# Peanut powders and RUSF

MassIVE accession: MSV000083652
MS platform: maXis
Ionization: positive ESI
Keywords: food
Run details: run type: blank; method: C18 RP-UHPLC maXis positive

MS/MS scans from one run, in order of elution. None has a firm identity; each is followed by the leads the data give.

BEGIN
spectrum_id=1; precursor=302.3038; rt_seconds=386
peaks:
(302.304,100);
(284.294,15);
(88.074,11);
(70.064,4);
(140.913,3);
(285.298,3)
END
Composition C18H40NO2+; not identified further. This scan alone may not settle the call.

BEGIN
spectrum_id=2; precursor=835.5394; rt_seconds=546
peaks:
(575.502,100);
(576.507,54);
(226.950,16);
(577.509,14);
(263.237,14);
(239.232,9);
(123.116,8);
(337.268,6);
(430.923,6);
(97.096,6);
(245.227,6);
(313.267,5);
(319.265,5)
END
A weak lead: PI 34:2, C43H79O13P, [M+H]+. This ion alone may not settle the call. Confidence 0.61.
Assigned peaks: 576.507 C37H68O4+•; 575.502 C37H67O4+; 263.237 C18H31O+; 245.227 C18H29+; 123.116 C9H15+

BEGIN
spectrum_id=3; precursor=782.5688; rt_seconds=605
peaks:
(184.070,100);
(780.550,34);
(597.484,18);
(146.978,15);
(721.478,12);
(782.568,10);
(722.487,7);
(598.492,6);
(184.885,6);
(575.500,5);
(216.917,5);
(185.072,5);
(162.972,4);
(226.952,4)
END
Best ion formula, uncertain: C42H82NNaO8P+. Likely class: Glycerophospholipids. This scan alone may not settle the call. Confidence 0.87.

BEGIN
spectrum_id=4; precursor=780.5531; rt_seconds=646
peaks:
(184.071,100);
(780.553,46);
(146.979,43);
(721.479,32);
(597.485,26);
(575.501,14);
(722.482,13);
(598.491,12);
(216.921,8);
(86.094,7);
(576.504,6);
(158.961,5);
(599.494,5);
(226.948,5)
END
Best ion formula, uncertain: C42H80NNaO8P+. Likely class: Glycerophospholipids. Confidence 0.62.
Assigned peaks: 780.553 C42H80NNaO8P+ precursor; 721.479 C39H71NaO8P+ (C3H9N lost)

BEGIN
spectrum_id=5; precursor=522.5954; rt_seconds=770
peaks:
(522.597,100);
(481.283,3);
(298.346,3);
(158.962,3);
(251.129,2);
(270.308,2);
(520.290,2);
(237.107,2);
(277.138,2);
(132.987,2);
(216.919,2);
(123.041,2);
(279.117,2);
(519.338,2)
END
Best ion formula, uncertain: C36H76N+. This scan alone may not settle the call.

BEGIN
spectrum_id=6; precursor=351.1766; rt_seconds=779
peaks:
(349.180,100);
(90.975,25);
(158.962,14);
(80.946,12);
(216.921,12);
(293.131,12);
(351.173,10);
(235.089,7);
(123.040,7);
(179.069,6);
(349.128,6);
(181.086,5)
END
Best ion formula, uncertain: C17H28NaO6+. The call may need more than this one scan. Much of the strong signal is not assigned to this ion.

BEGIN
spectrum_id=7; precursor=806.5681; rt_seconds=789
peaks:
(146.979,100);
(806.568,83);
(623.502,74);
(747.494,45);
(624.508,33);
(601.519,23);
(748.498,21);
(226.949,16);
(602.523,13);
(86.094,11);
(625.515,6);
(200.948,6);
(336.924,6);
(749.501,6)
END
Best ion formula, uncertain: C44H82NNaO8P+. Likely class: Glycerophospholipids. Confidence 0.74.
Assigned peaks: 806.568 C44H82NNaO8P+ precursor; 747.494 C41H73NaO8P+ (C3H9N lost)
